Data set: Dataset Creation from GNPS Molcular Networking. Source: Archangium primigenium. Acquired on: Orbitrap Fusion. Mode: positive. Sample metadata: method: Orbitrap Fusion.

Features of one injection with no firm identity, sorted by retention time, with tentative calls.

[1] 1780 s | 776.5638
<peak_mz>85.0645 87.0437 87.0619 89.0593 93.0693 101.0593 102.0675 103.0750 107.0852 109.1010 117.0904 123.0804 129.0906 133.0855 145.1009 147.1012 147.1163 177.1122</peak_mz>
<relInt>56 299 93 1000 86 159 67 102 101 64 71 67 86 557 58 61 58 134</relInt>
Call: Small ions: 147.1163 C11H15+, 147.1012 C7H15O3+, 145.1009 C11H13+, 133.0855 C6H13O3+, 129.0906 C7H13O2+, 123.0804 C8H11O+, 117.0904 C6H13O2+, 109.1010 C8H13+, 107.0852 C8H11+, 103.0750 C5H11O2+, 101.0593 C5H9O2+, 93.0693 C7H9+, 89.0593 C4H9O2+, 87.0437 C4H7O2+, 85.0645 C5H9O+. Formula: undetermined. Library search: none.

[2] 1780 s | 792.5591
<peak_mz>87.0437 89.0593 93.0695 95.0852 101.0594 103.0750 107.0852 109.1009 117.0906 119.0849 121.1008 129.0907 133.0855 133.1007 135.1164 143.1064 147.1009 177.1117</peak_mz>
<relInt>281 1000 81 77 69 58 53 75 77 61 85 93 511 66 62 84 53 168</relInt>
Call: Small ions: 147.1009 C7H15O3+, 143.1064 C8H15O2+, 135.1164 C10H15+, 133.1007 C10H13+, 133.0855 C6H13O3+, 129.0907 C7H13O2+, 121.1008 C9H13+, 119.0849 C9H11+, 117.0906 C6H13O2+, 109.1009 C8H13+, 107.0852 C8H11+, 103.0750 C5H11O2+, 101.0594 C5H9O2+, 95.0852 C7H11+, 93.0695 C7H9+, 89.0593 C4H9O2+, 87.0437 C4H7O2+. Formula: undetermined. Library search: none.

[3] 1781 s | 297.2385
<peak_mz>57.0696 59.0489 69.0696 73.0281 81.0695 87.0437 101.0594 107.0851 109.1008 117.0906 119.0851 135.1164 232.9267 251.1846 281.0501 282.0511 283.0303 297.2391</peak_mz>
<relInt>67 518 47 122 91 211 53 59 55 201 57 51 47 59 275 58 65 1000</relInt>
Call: Tentatively 2-(2-dodecoxyethoxy)ethanol, CCCCCCCCCCCCOCCOCCO or a related isomer (C16H34O3, [M+Na]+). Class: Organooxygen compounds. This ion alone may not settle the call. Confidence 0.66.
Peak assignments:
57.0696: C4H9+
59.0489: C3H7O+
69.0696: C5H9+
73.0281: C3H5O2+
81.0695: C6H9+
87.0437: C4H7O2+
101.0594: C5H9O2+
107.0851: C8H11+
109.1008: C8H13+
117.0906: C6H13O2+
135.1164: C10H15+
297.2391: C16H34NaO3+ precursor

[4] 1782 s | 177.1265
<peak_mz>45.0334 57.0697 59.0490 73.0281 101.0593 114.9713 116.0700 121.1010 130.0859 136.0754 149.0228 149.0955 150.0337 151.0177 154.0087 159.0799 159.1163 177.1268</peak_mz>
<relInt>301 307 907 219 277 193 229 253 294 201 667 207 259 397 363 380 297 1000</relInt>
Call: Ion C12H17O+, likely [M+H]+ of C12H16O; structure open.

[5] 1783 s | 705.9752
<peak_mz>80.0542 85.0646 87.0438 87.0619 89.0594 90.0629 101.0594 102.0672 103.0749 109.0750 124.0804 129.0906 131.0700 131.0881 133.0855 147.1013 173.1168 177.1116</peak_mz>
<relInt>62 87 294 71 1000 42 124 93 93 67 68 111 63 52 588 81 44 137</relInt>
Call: Small ions: 147.1013 C7H15O3+, 133.0855 C6H13O3+, 131.0700 C6H11O3+, 129.0906 C7H13O2+, 103.0749 C5H11O2+, 101.0594 C5H9O2+, 89.0594 C4H9O2+, 87.0438 C4H7O2+, 85.0646 C5H9O+. Formula: undetermined. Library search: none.

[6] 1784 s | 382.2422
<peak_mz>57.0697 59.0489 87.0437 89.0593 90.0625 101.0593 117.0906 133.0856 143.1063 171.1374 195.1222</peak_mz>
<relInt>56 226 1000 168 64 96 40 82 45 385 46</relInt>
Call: Formula candidates: C17H36NO8+ 0.72. Top candidate: [M+NH4]+ of C17H32O8. Assuming C17H36NO8+: peaks explained: 195.1222 C8H19O5+, 171.1374 C10H19O2+, 143.1063 C8H15O2+, 133.0856 C6H13O3+, 117.0906 C6H13O2+, 101.0593 C5H9O2+, 89.0593 C4H9O2+, 87.0437 C4H7O2+, 59.0489 C3H7O+, 57.0697 C4H9+. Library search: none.

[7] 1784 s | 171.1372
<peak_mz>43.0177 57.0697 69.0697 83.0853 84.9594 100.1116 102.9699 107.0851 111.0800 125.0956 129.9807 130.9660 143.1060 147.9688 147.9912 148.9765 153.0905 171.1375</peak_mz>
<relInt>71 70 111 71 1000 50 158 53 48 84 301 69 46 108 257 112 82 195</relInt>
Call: Ion C10H19O2+, likely [M+H]+ of C10H18O2; structure open. Much of the strong signal is not assigned to this ion.

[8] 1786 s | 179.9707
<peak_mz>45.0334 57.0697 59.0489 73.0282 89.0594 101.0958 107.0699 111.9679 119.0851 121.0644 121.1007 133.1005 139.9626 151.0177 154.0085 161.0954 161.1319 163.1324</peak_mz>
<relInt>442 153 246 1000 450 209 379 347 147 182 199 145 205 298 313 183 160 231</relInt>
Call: Formula: undetermined. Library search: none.

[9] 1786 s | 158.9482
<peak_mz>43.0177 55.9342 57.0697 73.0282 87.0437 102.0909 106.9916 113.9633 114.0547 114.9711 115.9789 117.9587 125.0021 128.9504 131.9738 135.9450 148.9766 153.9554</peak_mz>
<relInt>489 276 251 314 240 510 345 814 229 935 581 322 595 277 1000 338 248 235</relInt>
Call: Probably not a sample metabolite as such: iron adduct ion, FeC2H3N2O3+. Confidence 0.97.

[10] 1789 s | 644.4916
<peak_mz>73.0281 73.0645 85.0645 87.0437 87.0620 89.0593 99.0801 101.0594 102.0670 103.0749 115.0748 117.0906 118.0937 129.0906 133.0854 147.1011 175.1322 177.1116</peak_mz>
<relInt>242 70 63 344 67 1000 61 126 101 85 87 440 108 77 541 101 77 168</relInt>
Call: Tentatively CCCCCCCCCCCCOCCOCCOCCOCCOCCOCCOCCOCCOCCOCCO or a related isomer (C32H66O11, [M+NH4]+). Confidence 0.69.
Peak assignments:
73.0281: C3H5O2+
73.0645: C4H9O+
85.0645: C5H9O+
87.0437: C4H7O2+
89.0593: C4H9O2+
99.0801: C6H11O+
101.0594: C5H9O2+
103.0749: C5H11O2+
115.0748: C6H11O2+
117.0906: C6H13O2+
129.0906: C7H13O2+
133.0854: C6H13O3+
147.1011: C7H15O3+
175.1322: C9H19O3+
177.1116: C8H17O4+
Chance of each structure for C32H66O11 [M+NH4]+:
69% CCCCCCCCCCCCOCCOCCOCCOCCOCCOCCOCCOCCOCCOCCO
31% not listed

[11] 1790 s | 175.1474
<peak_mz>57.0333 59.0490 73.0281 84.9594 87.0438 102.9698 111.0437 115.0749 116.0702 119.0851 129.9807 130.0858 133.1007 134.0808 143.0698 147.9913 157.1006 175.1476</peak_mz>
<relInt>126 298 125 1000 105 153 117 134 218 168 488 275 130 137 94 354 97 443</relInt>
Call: Composition C13H19+; not identified further. Possibly formed in the source. Much of the strong signal is not assigned to this ion.

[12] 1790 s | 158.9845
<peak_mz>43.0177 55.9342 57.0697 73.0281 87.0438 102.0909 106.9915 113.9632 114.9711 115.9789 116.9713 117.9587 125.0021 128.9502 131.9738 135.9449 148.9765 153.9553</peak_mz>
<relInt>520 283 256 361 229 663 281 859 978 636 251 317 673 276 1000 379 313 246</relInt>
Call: Probably not a sample metabolite as such: iron adduct ion, FeC3H7N2O2+. Confidence 0.97.

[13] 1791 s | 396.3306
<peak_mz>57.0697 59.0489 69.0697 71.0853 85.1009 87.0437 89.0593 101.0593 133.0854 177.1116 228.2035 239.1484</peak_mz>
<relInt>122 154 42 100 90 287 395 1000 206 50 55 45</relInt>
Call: Ion C20H46NO6+, likely [M+NH4]+ of C20H42O6; structure open. Class: Organooxygen compounds. Confidence 0.87.
Peak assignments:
57.0697: C4H9+
59.0489: C3H7O+
69.0697: C5H9+
71.0853: C5H11+
85.1009: C6H13+
87.0437: C4H7O2+
89.0593: C4H9O2+
101.0593: C5H9O2+
133.0854: C6H13O3+
177.1116: C8H17O4+
239.1484: C10H23O6+
Chance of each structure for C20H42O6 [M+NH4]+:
20% 2-[2-[2-[2-(2-decoxyethoxy)ethoxy]ethoxy]ethoxy]ethanol, CCCCCCCCCCOCCOCCOCCOCCOCCO
6% CCCCCCCCC(C)OCCOCCOCCOCCOCCO
3% CCCCCCC(C)CCOCCOCCOCCOCCOCCO
71% not listed

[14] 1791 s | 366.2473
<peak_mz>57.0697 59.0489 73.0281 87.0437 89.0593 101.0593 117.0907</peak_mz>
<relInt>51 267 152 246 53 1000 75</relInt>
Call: Ion C17H36NO7+, likely [M+NH4]+ of C17H32O7; structure open. Confidence 0.79.
Peak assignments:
57.0697: C4H9+
59.0489: C3H7O+
73.0281: C3H5O2+
87.0437: C4H7O2+
89.0593: C4H9O2+
101.0593: C5H9O2+
117.0907: C6H13O2+

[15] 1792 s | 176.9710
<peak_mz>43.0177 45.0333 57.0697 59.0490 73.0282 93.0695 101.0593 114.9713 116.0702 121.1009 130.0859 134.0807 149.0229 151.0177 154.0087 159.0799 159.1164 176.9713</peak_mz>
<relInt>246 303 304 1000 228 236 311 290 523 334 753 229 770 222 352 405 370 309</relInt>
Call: Formula: undetermined. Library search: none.

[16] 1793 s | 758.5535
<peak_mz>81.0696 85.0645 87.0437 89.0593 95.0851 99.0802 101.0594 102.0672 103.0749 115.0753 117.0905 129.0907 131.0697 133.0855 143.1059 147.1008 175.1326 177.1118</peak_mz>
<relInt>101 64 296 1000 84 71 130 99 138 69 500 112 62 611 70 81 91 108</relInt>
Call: Small ions: 147.1008 C7H15O3+, 143.1059 C8H15O2+, 133.0855 C6H13O3+, 131.0697 C6H11O3+, 129.0907 C7H13O2+, 117.0905 C6H13O2+, 115.0753 C6H11O2+, 103.0749 C5H11O2+, 101.0594 C5H9O2+, 99.0802 C6H11O+, 95.0851 C7H11+, 89.0593 C4H9O2+, 87.0437 C4H7O2+, 85.0645 C5H9O+, 81.0696 C6H9+. Formula: undetermined. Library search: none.

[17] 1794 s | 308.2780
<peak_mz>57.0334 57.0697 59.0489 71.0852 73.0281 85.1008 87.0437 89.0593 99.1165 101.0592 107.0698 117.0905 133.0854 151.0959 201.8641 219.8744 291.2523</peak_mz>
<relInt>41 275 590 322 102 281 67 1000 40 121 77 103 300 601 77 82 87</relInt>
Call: Tentatively 2-[2-(2-decoxyethoxy)ethoxy]ethanol, CCCCCCCCCCOCCOCCOCCO or a related isomer (C16H34O4, [M+NH4]+). Class: Organooxygen compounds. Confidence 0.51.
Peak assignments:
57.0334: C3H5O+
57.0697: C4H9+
59.0489: C3H7O+
71.0852: C5H11+
73.0281: C3H5O2+
85.1008: C6H13+
87.0437: C4H7O2+
99.1165: C7H15+
101.0592: C5H9O2+
107.0698: C4H11O3+
117.0905: C6H13O2+
151.0959: C6H15O4+
291.2523: C16H35O4+
Chance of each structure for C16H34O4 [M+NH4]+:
14% 2-[2-(2-decoxyethoxy)ethoxy]ethanol, CCCCCCCCCCOCCOCCOCCO
86% not listed

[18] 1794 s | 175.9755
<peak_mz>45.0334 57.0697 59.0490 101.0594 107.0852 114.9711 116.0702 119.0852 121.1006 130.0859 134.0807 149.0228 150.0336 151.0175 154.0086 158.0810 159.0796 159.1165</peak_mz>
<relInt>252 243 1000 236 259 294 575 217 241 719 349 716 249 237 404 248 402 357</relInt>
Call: Formula: undetermined. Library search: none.

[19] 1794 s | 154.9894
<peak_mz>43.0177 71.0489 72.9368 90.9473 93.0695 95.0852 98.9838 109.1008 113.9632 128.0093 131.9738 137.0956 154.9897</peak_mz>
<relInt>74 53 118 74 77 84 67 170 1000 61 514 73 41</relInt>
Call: Probably not a sample metabolite as such: iron adduct ion, FeC4H7N2O+. Confidence 0.92.

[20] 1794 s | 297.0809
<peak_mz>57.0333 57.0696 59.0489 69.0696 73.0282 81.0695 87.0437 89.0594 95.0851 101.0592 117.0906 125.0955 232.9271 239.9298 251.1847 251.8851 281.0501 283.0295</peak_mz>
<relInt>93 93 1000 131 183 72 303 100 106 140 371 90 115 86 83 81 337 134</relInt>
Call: Small ions: 101.0592 C5H9O2+, 95.0851 C7H11+, 89.0594 C4H9O2+, 87.0437 C4H7O2+, 81.0695 C6H9+, 73.0282 C3H5O2+, 69.0696 C5H9+, 59.0489 C3H7O+, 57.0696 C4H9+, 57.0333 C3H5O+. Formula: undetermined. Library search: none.

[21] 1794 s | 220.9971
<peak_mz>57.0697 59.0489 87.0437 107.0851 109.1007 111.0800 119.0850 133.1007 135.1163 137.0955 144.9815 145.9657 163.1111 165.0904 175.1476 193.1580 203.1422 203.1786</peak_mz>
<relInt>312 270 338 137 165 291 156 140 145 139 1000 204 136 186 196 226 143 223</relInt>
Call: Neutral losses: C2H5NO2 to 145.9657. Formula: undetermined. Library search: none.

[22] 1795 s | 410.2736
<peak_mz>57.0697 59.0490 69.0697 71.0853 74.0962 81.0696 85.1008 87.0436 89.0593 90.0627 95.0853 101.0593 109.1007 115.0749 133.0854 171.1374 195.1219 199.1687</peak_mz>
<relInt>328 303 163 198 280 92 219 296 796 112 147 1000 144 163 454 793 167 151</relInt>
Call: Formula candidates: C19H40NO8+ 0.68. Assuming C19H40NO8+: assigned ions: 199.1687 C12H23O2+, 195.1219 C8H19O5+, 171.1374 C10H19O2+, 133.0854 C6H13O3+, 115.0749 C6H11O2+, 109.1007 C8H13+, 101.0593 C5H9O2+, 95.0853 C7H11+, 89.0593 C4H9O2+, 87.0436 C4H7O2+, 85.1008 C6H13+, 81.0696 C6H9+, 71.0853 C5H11+, 69.0697 C5H9+, 59.0490 C3H7O+, 57.0697 C4H9+. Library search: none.

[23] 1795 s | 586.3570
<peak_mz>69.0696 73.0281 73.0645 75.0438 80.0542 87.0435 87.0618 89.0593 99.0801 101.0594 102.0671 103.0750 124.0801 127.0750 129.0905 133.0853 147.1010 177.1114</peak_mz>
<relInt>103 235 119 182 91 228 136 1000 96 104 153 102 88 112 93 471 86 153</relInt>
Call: Tentative composition C30H52NO10+. Confidence 0.64.
Peak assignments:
69.0696: C5H9+
73.0281: C3H5O2+
73.0645: C4H9O+
75.0438: C3H7O2+
87.0435: C4H7O2+
89.0593: C4H9O2+
99.0801: C6H11O+
101.0594: C5H9O2+
103.0750: C5H11O2+
127.0750: C7H11O2+
129.0905: C7H13O2+
133.0853: C6H13O3+
147.1010: C7H15O3+
177.1114: C8H17O4+

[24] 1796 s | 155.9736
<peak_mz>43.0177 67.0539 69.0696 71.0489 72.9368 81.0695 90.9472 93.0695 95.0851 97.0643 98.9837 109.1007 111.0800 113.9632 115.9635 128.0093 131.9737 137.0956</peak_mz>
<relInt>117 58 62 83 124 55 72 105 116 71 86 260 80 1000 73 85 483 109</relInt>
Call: Probably not a sample metabolite as such: iron adduct ion, FeC4H6NO2+. Confidence 0.97.

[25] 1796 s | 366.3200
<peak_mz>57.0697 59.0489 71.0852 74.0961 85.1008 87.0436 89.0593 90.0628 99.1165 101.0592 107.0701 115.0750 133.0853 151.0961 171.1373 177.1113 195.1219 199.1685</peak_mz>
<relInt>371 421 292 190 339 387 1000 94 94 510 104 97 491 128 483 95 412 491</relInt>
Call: Tentatively 2-[2-[2-(2-undecoxyethoxy)ethoxy]ethoxy]ethanol, CCCCCCCCCCCOCCOCCOCCOCCO or a related isomer (C19H40O5, [M+NH4]+). Class: Organooxygen compounds. Confidence 0.52.
Peak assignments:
57.0697: C4H9+
59.0489: C3H7O+
71.0852: C5H11+
85.1008: C6H13+
87.0436: C4H7O2+
99.1165: C7H15+
101.0592: C5H9O2+
107.0701: C4H11O3+
115.0750: C6H11O2+
151.0961: C6H15O4+
171.1373: C10H19O2+
195.1219: C8H19O5+
199.1685: C12H23O2+
Chance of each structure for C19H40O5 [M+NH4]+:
14% 2-[2-[2-(2-undecoxyethoxy)ethoxy]ethoxy]ethanol, CCCCCCCCCCCOCCOCCOCCOCCO
86% not listed
